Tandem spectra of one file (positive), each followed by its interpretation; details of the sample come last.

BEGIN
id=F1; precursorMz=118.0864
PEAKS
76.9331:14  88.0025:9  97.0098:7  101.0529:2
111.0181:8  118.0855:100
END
Ion formula C5H12NO2+; adduct and structure open. Observed at 8.8 min.

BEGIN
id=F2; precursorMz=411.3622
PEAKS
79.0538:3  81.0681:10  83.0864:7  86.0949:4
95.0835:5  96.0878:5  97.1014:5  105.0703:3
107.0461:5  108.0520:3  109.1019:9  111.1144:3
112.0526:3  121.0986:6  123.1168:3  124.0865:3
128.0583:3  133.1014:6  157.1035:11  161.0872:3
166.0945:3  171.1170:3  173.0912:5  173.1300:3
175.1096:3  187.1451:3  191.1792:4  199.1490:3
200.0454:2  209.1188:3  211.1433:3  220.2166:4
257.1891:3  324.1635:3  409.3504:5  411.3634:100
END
Fragments with one fitting formula: 171.1170 C13H15+, 133.1014 C10H13+, 124.0865 C6H10N3+, 123.1168 C9H15+, 109.1019 C8H13+, 105.0703 C8H9+, 97.1014 C7H13+, 83.0864 C6H11+, 79.0538 C6H7+. Observed at 9.0 min.

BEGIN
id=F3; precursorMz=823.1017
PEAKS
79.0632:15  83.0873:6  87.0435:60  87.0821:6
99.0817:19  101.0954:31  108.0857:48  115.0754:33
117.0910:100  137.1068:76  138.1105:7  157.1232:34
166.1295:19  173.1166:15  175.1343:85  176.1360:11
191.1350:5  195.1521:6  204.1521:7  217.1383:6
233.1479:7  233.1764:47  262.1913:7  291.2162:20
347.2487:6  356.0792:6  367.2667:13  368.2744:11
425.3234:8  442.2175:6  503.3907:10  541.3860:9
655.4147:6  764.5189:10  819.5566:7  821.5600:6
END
Fragments with one fitting formula: 157.1232 C9H17O2+, 137.1068 C8H13N2+, 87.0435 C4H7O2+. Observed at 8.8 min.

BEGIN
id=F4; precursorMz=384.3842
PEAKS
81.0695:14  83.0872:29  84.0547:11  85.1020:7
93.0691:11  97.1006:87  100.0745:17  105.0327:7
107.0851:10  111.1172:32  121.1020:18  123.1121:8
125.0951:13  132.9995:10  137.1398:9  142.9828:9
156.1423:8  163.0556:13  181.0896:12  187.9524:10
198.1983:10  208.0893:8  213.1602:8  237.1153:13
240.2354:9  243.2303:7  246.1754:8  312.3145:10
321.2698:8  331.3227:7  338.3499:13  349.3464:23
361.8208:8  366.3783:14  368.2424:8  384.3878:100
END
Mass differences fit H2O + NH3 to 349.3464. Fragments with one fitting formula: 121.1020 C9H13+, 111.1172 C8H15+, 107.0851 C8H11+, 97.1006 C7H13+, 93.0691 C7H9+, 85.1020 C6H13+, 81.0695 C6H9+. Observed at 8.8 min.

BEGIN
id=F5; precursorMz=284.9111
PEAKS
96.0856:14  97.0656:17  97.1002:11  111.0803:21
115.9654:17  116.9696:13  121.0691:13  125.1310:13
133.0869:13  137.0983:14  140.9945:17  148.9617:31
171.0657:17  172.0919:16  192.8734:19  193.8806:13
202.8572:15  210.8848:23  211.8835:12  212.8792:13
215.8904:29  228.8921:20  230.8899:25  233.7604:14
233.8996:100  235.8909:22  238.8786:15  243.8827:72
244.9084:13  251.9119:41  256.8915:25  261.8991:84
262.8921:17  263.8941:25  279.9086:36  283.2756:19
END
Likely inorganic or metal-containing ion. Confidence 0.65. Observed at 8.9 min.

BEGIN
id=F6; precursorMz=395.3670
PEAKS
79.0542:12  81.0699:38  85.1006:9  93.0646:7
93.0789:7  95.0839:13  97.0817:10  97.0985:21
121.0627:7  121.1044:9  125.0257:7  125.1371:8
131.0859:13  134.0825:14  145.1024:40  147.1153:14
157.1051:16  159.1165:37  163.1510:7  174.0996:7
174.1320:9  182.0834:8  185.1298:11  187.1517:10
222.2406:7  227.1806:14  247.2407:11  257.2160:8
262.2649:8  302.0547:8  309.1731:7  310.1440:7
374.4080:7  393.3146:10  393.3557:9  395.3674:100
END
Ion formula probably C29H47+. A better scan would help confirm this. Observed at 8.9 min.

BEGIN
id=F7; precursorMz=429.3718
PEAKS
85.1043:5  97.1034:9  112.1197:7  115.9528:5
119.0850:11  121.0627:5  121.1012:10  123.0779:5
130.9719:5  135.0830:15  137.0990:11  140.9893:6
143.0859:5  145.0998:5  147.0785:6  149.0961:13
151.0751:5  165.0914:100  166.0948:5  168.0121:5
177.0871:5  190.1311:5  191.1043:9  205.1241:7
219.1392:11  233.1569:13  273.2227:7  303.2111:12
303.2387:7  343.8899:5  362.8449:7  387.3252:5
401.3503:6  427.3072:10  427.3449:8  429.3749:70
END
Ion formula C29H49O2+; adduct and structure open. A better scan would help confirm this. Confidence 0.95. Observed at 9.0 min.
Peak assignments: 429.3749 C29H49O2+ precursor | 387.3252 C26H43O2+ | 273.2227 C19H29O+ | 219.1392 C14H19O2+ | 165.0914 C10H13O2+ | 151.0751 C9H11O2+ | 149.0961 C10H13O+ | 143.0859 C11H11+ | 121.1012 C9H13+ | 119.0850 C9H11+

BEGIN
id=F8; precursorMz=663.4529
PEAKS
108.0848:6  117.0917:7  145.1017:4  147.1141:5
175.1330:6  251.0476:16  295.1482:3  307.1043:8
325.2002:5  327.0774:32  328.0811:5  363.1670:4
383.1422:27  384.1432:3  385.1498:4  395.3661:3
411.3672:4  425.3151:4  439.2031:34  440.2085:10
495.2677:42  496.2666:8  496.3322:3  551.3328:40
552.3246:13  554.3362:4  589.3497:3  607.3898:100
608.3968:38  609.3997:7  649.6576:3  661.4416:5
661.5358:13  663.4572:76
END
Tentatively Tris(2,4-di-tert-butylphenyl)phosphate, CC(C)(C)c1ccc(OP(=O)(Oc2ccc(C(C)(C)C)cc2C(C)(C)C)Oc2ccc(C(C)(C)C)cc2C(C)(C)C)c(C(C)(C)C)c1 or a related isomer (C42H63O4P, [M+H]+). Confidence 0.58. Observed at 9.0 min.
Peak assignments: 663.4572 C42H64O4P+ precursor | 608.3968 C38H57O4P+• | 607.3898 C38H56O4P+ | 495.2677 C30H40O4P+ | 439.2031 C26H32O4P+ | 383.1422 C22H24O4P+ | 327.0774 C18H16O4P+ | 251.0476 C12H12O4P+
Structure candidates for C42H63O4P [M+H]+, most likely first: Tris(2,4-di-tert-butylphenyl)phosphate, CC(C)(C)c1ccc(OP(=O)(Oc2ccc(C(C)(C)C)cc2C(C)(C)C)Oc2ccc(C(C)(C)C)cc2C(C)(C)C)c(C(C)(C)C)c1: 32% | none of these: 68%

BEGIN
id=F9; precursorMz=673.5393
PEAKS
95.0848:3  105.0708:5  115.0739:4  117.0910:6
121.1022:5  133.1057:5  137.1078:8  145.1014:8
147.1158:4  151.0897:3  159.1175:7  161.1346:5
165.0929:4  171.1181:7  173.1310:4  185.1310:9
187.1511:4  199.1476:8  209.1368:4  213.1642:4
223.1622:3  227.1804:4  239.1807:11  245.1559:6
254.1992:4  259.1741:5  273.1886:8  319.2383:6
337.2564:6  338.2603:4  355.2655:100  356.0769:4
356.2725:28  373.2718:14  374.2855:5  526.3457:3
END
Likely CCCCCCCCC=CCCCCCCCC(=O)OC1CCC2(C)C(C1)CC(O)C1C2CC(O)C2(C)C(C(C)CCC(=O)O)CCC12 or a close isomer (C42H72O6, [M+H]+). Confidence 0.87. Observed at 8.8 min.
Peak assignments: 356.2725 C24H36O2+• | 355.2655 C24H35O2+ | 239.1807 C18H23+ | 213.1642 C16H21+ | 199.1476 C15H19+ | 159.1175 C12H15+ | 145.1014 C11H13+ | 121.1022 C9H13+ | 117.0910 C6H13O2+ | 105.0708 C8H9+
Structure candidates for C42H72O6 [M+H]+, most likely first: CCCCCCCCC=CCCCCCCCC(=O)OC1CCC2(C)C(C1)CC(O)C1C2CC(O)C2(C)C(C(C)CCC(=O)O)CCC12: 11% | none of these: 89%

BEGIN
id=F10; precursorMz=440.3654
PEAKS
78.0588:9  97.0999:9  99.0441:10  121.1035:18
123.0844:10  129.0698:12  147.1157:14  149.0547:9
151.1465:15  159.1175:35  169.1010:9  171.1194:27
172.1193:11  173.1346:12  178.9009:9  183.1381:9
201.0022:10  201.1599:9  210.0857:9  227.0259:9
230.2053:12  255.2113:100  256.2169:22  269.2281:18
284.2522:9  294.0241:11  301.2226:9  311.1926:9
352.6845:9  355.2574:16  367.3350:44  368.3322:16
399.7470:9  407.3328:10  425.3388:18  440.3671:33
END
Fragments with one fitting formula: 172.1193 C6H14N5O+, 169.1010 C13H13+, 159.1175 C12H15+, 129.0698 C10H9+. Formula candidates: C28H46N3O+, score 0.14. Observed at 8.9 min.

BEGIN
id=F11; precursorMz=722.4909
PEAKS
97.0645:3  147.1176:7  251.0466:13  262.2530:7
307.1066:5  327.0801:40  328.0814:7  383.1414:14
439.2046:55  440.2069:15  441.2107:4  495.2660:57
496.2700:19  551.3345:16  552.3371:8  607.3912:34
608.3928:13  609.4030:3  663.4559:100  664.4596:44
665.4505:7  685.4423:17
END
Ion formula probably C44H69NO5P+. Confidence 0.58. Observed at 9.0 min.
Peak assignments: 663.4559 C42H64O4P+ | 607.3912 C38H56O4P+ | 495.2660 C30H40O4P+ | 439.2046 C26H32O4P+ | 262.2530 C18H32N+ | 251.0466 C12H12O4P+ | 147.1176 C11H15+

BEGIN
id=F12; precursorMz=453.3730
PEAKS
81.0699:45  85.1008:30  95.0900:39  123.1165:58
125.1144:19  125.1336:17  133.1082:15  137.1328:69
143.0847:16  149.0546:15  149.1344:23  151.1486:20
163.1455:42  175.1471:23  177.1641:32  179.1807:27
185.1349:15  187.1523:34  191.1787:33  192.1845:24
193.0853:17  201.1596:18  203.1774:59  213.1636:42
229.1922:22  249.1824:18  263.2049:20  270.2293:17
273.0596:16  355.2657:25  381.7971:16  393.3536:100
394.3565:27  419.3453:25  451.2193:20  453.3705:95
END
Ion formula C31H49O2+; adduct and structure open. Observed at 8.8 min.

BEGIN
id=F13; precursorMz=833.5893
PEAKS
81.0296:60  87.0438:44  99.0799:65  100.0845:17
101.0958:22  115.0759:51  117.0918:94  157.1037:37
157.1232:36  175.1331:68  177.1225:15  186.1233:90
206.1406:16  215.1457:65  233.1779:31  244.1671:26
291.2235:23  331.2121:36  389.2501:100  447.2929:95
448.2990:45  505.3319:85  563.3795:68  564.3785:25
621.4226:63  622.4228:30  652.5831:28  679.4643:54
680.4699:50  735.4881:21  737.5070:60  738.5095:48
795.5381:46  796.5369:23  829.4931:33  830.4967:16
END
Fragments with one fitting formula: 157.1232 C9H17O2+, 117.0918 C6H13O2+, 115.0759 C6H11O2+, 87.0438 C4H7O2+. Observed at 8.8 min.

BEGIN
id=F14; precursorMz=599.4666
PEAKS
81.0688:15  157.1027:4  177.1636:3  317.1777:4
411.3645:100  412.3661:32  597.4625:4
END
Ion C38H63O5+, likely [M+H]+ of C38H62O5; structure open. A better scan would help confirm this. Confidence 0.72. Observed at 9.0 min.
Peak assignments: 411.3645 C29H47O+
Structure candidates for C38H62O5 [M+H]+, most likely first: CCC(CCC(C)C1CCC2C3C(=O)C=C4CC(OC(=O)CCCCCCCC(=O)O)CCC4(C)C3CCC12C)C(C)C (in silico): 10% | CCCCCCCCCCCCC=CC12C(=O)OC3(C)OC4(C)OC(=O)C(=CC1CCCCCCCCCCCC)C4C32: 5% | none of these: 85%

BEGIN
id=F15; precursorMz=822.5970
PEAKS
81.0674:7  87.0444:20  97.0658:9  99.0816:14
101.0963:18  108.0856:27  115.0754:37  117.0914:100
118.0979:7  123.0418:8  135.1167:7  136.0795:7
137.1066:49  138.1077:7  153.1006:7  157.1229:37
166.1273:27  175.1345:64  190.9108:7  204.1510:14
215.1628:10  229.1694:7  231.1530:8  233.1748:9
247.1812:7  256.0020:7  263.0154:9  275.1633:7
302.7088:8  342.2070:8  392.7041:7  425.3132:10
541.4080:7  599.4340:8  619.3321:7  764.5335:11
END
Fragments with one fitting formula: 157.1229 C9H17O2+, 135.1167 C10H15+, 118.0979 C4H12N3O+, 117.0914 C6H13O2+, 97.0658 C6H9O+, 87.0444 C4H7O2+. Observed at 8.8 min.

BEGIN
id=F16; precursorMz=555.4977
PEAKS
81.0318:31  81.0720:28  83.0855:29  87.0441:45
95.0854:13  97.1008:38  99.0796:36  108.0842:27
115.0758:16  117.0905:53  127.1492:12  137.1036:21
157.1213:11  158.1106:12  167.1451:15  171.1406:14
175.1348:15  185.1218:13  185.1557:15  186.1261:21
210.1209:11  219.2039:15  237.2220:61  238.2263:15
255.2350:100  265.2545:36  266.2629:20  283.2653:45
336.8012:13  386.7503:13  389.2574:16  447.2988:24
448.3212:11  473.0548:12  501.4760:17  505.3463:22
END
Ion formula probably C34H67O5+. A better scan would help confirm this. Much of the strong signal is not assigned to this ion. Observed at 8.9 min.

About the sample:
Organism: Homo sapiens
MS platform: maXis
Run details: treatment: antibiotic use: <1 week; material: stool; extract: 90% ethanol; clinical group: rotavirus vaccine responder; cesarean delivery: No
Title: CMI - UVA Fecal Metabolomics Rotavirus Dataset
